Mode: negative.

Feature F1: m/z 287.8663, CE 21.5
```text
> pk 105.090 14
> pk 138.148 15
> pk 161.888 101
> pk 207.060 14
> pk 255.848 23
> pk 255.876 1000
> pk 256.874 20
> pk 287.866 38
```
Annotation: Likely inorganic or metal-containing ion. A better scan would help confirm this. Confidence 0.78. Retention 1805 s.

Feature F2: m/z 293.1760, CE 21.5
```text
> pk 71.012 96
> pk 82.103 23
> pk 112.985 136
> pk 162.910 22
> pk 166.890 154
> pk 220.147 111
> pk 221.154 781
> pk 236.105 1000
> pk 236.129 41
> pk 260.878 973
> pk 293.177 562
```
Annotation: Ion C17H25O4-, likely [M-H]- of C17H26O4; structure open. A better scan would help confirm this. Confidence 0.86. Retention 1805 s.
Peaks:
- 293.177 C17H25O4- (precursor)
- 236.105 C13H16O4-•
- 221.154 C14H21O2- (loss of C3H4O2)
- 220.147 C14H20O2-•

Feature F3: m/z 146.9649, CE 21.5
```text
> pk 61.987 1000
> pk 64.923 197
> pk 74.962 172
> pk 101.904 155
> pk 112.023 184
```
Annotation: Likely inorganic or metal-containing ion. Confidence 0.65. Retention 1806 s.

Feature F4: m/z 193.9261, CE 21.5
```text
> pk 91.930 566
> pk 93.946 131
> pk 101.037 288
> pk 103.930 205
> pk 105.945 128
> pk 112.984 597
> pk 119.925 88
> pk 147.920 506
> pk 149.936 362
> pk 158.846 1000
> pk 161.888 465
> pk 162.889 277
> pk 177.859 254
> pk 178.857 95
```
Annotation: Likely inorganic or metal-containing ion. Confidence 0.80. The spectrum may be mixed. Retention 1807 s.

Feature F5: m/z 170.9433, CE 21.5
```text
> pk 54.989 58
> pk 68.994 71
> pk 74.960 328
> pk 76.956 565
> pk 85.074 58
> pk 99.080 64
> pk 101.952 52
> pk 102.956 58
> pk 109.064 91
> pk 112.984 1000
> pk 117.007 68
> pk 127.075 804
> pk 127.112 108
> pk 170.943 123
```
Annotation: Likely inorganic or metal-containing ion. Confidence 0.80. The spectrum may be mixed. Retention 1807 s.

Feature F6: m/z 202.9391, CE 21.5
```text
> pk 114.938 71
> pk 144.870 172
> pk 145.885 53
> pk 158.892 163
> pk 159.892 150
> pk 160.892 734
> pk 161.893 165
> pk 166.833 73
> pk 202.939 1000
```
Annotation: Likely inorganic or metal-containing ion. Confidence 0.80. Retention 1808 s.

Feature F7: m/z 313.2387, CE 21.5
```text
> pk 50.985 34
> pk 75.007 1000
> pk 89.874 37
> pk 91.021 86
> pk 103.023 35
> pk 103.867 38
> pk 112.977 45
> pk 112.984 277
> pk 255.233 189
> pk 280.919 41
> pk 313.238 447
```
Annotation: Ion C18H33O4-, likely [M-H]- of C18H34O4; structure open. Much of the strong signal is not assigned to this ion. Retention 1809 s.

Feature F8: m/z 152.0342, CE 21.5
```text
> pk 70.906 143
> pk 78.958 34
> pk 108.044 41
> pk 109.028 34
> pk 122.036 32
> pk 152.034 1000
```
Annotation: Neutral losses: HNCO to 109.028, CO2 to 108.044. No confident formula. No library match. Retention 1810 s.

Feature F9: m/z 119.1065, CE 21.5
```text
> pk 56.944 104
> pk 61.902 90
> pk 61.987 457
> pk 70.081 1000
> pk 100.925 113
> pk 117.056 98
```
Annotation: Likely inorganic or metal-containing ion. A better scan would help confirm this. Confidence 0.78. The spectrum may be mixed. Retention 1810 s.

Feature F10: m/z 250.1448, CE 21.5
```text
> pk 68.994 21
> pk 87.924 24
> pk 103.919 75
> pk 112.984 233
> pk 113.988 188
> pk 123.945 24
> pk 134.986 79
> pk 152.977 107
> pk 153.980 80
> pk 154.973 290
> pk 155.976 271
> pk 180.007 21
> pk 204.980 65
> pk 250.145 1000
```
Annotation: Likely inorganic or metal-containing ion. Confidence 0.80. The spectrum may be mixed. Retention 1810 s.

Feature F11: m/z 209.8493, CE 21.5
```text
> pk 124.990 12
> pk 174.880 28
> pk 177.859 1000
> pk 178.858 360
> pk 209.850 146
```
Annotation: Likely inorganic or metal-containing ion. Confidence 0.80. Retention 1812 s.

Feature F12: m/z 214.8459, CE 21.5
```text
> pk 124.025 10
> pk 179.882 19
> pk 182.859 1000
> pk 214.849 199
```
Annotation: Likely inorganic or metal-containing ion. A better scan would help confirm this. Confidence 0.78. The spectrum may be mixed. Retention 1812 s.

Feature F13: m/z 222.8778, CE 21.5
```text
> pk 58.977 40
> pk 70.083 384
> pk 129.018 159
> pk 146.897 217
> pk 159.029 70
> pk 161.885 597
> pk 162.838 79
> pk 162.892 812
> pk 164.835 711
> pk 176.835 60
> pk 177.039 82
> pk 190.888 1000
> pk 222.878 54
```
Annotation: Likely inorganic or metal-containing ion. Confidence 0.80. Retention 1813 s.

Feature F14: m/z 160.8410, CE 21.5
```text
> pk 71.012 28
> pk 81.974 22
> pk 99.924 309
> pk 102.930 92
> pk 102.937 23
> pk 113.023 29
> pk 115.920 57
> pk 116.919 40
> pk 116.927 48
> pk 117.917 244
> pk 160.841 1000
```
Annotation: Likely inorganic or metal-containing ion. Confidence 0.80. The spectrum may be mixed. Retention 1814 s.

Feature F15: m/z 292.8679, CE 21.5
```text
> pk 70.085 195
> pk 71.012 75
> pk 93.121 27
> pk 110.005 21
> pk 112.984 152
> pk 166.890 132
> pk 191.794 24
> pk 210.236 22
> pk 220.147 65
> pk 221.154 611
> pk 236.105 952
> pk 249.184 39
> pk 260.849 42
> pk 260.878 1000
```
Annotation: Likely inorganic or metal-containing ion. A better scan would help confirm this. Confidence 0.78. The spectrum may be mixed. Retention 1814 s.

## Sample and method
Sample origin: Solanum lycopersicum
Acquired on: Thermo Q Exactive Plus Orbitrap
This injection: extract: isopropanol/chloroform/methanol lipid extraction; method: C30 reversed phase, negative mode; strain: Moneymaker; material: roots; treatment: hypoxia (48 h waterlogging); chromatography: Reversed phase; Thermo Accucore C30 (150 x 2.1mm,2.6um)
Data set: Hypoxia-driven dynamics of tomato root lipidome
